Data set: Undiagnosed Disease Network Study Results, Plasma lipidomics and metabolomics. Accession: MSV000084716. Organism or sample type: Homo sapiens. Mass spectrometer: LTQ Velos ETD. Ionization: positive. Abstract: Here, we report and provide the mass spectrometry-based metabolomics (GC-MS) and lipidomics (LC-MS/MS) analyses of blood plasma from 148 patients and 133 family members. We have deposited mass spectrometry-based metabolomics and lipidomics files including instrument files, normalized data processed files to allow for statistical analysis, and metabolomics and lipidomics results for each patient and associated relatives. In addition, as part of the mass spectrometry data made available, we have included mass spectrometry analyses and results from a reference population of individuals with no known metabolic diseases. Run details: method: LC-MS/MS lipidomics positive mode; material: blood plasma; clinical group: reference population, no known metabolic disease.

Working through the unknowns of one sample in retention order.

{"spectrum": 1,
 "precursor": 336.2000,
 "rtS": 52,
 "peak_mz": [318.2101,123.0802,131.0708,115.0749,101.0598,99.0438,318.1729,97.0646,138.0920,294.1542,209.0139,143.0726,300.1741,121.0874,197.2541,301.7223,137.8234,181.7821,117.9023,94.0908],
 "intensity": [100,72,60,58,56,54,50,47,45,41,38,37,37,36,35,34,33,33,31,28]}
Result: Ion formula probably C15H30NO7+. Another ion of the same compound would help confirm this.
Peaks: 294.1542: C12H24NO7+ loss of C3H6 | 143.0726: C10H9N+• | 138.0920: C8H12NO+ | 131.0708: C6H11O3+ | 123.0802: C8H11O+ | 115.0749: C6H11O2+ | 101.0598: C5H9O2+ | 99.0438: C5H7O2+ | 97.0646: C6H9O+

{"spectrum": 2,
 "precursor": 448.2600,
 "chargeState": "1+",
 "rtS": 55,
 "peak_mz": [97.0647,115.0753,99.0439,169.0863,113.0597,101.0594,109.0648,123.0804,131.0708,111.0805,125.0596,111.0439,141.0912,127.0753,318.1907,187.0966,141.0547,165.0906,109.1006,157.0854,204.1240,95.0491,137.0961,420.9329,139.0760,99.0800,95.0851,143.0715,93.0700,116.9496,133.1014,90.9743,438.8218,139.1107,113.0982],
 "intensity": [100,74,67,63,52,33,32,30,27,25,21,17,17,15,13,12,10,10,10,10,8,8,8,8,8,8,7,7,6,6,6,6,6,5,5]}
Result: Tentative formulas, best first: C25H39NO4P+ (97% of fragment height); C27H34N3O3+ (93% of fragment height). Low-mass fragments fit 133.1014 C10H13+, 131.0708 C6H11O3+, 109.1006 C8H13+, 95.0851 C7H11+, 93.0700 C7H9+.

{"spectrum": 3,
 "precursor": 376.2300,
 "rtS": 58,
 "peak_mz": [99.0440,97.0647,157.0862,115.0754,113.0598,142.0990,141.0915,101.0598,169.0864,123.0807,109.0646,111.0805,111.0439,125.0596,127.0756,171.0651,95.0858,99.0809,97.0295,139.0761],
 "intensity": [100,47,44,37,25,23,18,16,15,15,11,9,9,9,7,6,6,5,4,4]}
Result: Tentative formulas, best first: C16H35NNaO7+ (98% of fragment height). The first would be C16H35NO7 as [M+Na]+. Assuming C16H35NNaO7+: main product ions: 171.0651 C8H11O4+, 169.0864 C9H13O3+, 157.0862 C8H13O3+, 141.0915 C8H13O2+, 139.0761 C8H11O2+, 127.0756 C7H11O2+, 125.0596 C7H9O2+, 123.0807 C8H11O+, 115.0754 C6H11O2+, 113.0598 C6H9O2+, 111.0805 C7H11O+, 111.0439 C6H7O2+, 109.0646 C7H9O+, 101.0598 C5H9O2+, 99.0809 C6H11O+, 99.0440 C5H7O2+, 97.0647 C6H9O+, 95.0858 C7H11+.

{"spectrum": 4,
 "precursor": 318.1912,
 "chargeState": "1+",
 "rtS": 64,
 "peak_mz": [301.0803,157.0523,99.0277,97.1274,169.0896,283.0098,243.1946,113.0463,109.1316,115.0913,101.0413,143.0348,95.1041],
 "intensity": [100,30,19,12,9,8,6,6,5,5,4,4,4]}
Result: Ion formula probably C15H28NO6+. This scan alone may not settle the call. Some main peaks are unassigned, so the spectrum may be mixed.

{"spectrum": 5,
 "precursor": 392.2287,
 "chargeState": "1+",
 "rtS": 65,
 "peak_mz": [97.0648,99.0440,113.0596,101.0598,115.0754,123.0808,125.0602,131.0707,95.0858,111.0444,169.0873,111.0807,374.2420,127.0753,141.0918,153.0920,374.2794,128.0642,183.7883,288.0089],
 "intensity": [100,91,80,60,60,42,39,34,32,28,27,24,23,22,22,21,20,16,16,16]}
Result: Ion formula probably C18H34NO8+.
Peaks: 153.0920: C9H13O2+ | 141.0918: C8H13O2+ | 131.0707: C6H11O3+ | 127.0753: C7H11O2+ | 125.0602: C7H9O2+ | 123.0808: C8H11O+ | 115.0754: C6H11O2+ | 113.0596: C6H9O2+ | 111.0807: C7H11O+ | 111.0444: C6H7O2+ | 101.0598: C5H9O2+ | 99.0440: C5H7O2+ | 97.0648: C6H9O+ | 95.0858: C7H11+

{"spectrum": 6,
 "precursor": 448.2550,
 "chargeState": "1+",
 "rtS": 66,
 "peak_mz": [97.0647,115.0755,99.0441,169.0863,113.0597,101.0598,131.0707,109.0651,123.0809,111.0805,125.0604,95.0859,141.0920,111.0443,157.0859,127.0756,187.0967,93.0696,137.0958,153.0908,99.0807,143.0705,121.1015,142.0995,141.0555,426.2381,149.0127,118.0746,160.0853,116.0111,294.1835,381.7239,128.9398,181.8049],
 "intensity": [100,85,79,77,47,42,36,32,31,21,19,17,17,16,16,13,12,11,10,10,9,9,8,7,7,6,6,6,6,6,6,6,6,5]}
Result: Ion formula probably C21H38NO9+.
Peaks: 187.0967: C9H15O4+ | 169.0863: C9H13O3+ | 157.0859: C8H13O3+ | 153.0908: C9H13O2+ | 143.0705: C7H11O3+ | 141.0920: C8H13O2+ | 141.0555: C7H9O3+ | 137.0958: C9H13O+ | 131.0707: C6H11O3+ | 127.0756: C7H11O2+ | 125.0604: C7H9O2+ | 123.0809: C8H11O+ | 121.1015: C9H13+ | 115.0755: C6H11O2+ | 113.0597: C6H9O2+ | 111.0805: C7H11O+ | 111.0443: C6H7O2+ | 109.0651: C7H9O+ | 101.0598: C5H9O2+ | 99.0807: C6H11O+ | 99.0441: C5H7O2+ | 97.0647: C6H9O+ | 95.0859: C7H11+ | 93.0696: C7H9+

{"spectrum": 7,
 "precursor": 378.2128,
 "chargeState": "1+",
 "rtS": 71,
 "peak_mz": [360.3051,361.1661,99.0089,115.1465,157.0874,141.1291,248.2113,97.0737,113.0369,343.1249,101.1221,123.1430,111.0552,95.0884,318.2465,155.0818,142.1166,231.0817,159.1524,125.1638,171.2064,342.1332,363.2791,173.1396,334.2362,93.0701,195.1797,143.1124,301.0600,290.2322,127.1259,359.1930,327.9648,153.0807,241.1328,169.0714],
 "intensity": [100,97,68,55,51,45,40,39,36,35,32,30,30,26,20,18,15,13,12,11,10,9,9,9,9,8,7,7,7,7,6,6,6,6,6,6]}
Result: Ion formula probably C17H32NO8+. This scan alone may not settle the call. Some main peaks are unassigned, so the spectrum may be mixed.

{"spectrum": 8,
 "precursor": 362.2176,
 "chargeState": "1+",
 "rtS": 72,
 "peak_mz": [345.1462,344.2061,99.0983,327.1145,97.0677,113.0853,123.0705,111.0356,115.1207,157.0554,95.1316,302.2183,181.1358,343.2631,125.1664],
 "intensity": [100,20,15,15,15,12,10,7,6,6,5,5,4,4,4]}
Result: Composition C17H32NO7+; not identified further. This scan alone may not settle the call. Some main peaks are unassigned, so the spectrum may be mixed.

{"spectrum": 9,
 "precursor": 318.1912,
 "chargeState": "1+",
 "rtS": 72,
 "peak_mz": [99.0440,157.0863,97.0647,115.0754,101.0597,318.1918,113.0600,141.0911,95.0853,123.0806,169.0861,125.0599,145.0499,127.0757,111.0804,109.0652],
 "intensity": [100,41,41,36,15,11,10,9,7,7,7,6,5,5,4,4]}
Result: C15H28NO6+; most likely C15H24O6 as [M+NH4]+. No structure assigned.
Peaks: 318.1918: C15H28NO6+ (precursor) | 169.0861: C9H13O3+ | 157.0863: C8H13O3+ | 145.0499: C6H9O4+ | 141.0911: C8H13O2+ | 127.0757: C7H11O2+ | 125.0599: C7H9O2+ | 123.0806: C8H11O+ | 115.0754: C6H11O2+ | 113.0600: C6H9O2+ | 111.0804: C7H11O+ | 109.0652: C7H9O+ | 101.0597: C5H9O2+ | 99.0440: C5H7O2+ | 97.0647: C6H9O+ | 95.0853: C7H11+
Possible structures for C15H24O6 [M+NH4]+ (probability): CC=COC1C(C2COC(C)(C)O2)OC2OC(C)(C)OC21 0.11 | other 0.89

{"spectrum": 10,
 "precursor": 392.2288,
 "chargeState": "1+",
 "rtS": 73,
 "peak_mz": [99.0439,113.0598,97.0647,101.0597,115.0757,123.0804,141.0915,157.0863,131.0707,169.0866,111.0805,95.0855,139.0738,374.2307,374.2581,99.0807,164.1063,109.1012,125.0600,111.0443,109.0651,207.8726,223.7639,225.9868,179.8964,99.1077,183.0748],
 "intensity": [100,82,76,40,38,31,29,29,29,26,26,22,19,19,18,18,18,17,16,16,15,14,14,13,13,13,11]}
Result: Ion formula probably C18H34NO8+.
Peaks: 169.0866: C9H13O3+ | 164.1063: C10H14NO+ | 157.0863: C8H13O3+ | 141.0915: C8H13O2+ | 131.0707: C6H11O3+ | 125.0600: C7H9O2+ | 123.0804: C8H11O+ | 115.0757: C6H11O2+ | 113.0598: C6H9O2+ | 111.0805: C7H11O+ | 111.0443: C6H7O2+ | 109.1012: C8H13+ | 109.0651: C7H9O+ | 101.0597: C5H9O2+ | 99.0807: C6H11O+ | 99.0439: C5H7O2+ | 97.0647: C6H9O+ | 95.0855: C7H11+

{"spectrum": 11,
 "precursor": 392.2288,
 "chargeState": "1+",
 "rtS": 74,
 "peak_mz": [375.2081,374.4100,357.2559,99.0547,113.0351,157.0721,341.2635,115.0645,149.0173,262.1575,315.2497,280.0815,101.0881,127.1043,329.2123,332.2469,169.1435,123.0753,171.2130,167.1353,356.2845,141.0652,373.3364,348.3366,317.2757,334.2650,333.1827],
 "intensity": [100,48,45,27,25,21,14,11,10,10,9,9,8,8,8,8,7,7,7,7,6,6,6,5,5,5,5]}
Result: Ion formula probably C19H30N5O4+.

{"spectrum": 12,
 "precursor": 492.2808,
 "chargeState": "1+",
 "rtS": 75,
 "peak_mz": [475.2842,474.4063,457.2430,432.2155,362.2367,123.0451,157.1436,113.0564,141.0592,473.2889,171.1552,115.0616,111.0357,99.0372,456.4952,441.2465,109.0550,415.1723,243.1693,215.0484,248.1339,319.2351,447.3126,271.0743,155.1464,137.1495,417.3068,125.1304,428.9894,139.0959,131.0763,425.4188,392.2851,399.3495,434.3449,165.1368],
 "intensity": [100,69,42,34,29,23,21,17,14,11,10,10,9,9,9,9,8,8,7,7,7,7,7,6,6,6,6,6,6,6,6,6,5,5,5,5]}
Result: Neutral losses: H2O + NH3 to 457.2430. Low-mass fragments fit 123.0451 C7H7O2+.

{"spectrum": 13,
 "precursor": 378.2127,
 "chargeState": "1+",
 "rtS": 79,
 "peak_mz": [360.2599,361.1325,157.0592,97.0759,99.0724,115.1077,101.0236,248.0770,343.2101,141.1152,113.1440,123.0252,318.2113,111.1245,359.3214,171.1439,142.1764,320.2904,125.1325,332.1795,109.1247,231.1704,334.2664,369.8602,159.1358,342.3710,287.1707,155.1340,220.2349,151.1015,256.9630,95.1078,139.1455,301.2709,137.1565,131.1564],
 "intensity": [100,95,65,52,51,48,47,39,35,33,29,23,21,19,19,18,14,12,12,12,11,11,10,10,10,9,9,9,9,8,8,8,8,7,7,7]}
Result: Low-mass fragments fit 125.1325 C9H17+, 101.0236 C4H5O3+, 97.0759 C5H9N2+.

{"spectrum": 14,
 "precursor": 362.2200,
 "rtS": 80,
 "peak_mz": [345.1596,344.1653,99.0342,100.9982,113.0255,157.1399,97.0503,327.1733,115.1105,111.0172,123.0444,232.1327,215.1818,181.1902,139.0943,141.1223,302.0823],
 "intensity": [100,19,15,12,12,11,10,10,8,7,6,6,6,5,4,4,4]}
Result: Low-mass fragments fit 123.0444 C7H7O2+, 97.0503 C3H5N4+.

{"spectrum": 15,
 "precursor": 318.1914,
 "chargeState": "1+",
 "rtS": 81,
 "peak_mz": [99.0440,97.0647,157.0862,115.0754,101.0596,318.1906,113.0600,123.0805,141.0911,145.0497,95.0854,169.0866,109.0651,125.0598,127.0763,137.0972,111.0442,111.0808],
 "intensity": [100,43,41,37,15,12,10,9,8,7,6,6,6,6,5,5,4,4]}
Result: C15H28NO6+; most likely C15H24O6 as [M+NH4]+. No structure assigned.
Peaks: 318.1906: C15H28NO6+ (precursor) | 169.0866: C9H13O3+ | 157.0862: C8H13O3+ | 145.0497: C6H9O4+ | 141.0911: C8H13O2+ | 137.0972: C9H13O+ | 127.0763: C7H11O2+ | 125.0598: C7H9O2+ | 123.0805: C8H11O+ | 115.0754: C6H11O2+ | 113.0600: C6H9O2+ | 111.0808: C7H11O+ | 111.0442: C6H7O2+ | 109.0651: C7H9O+ | 101.0596: C5H9O2+ | 99.0440: C5H7O2+ | 97.0647: C6H9O+ | 95.0854: C7H11+
Possible structures for C15H24O6 [M+NH4]+ (probability): CC=COC1C(C2COC(C)(C)O2)OC2OC(C)(C)OC21 0.11 | other 0.89

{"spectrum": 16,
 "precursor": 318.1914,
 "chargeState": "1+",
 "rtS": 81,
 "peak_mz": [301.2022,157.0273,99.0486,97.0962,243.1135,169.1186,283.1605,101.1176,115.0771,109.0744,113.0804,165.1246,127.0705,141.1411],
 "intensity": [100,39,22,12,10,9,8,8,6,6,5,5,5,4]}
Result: Composition C15H28NO6+; not identified further. This scan alone may not settle the call. Some main peaks are unassigned, so the spectrum may be mixed.
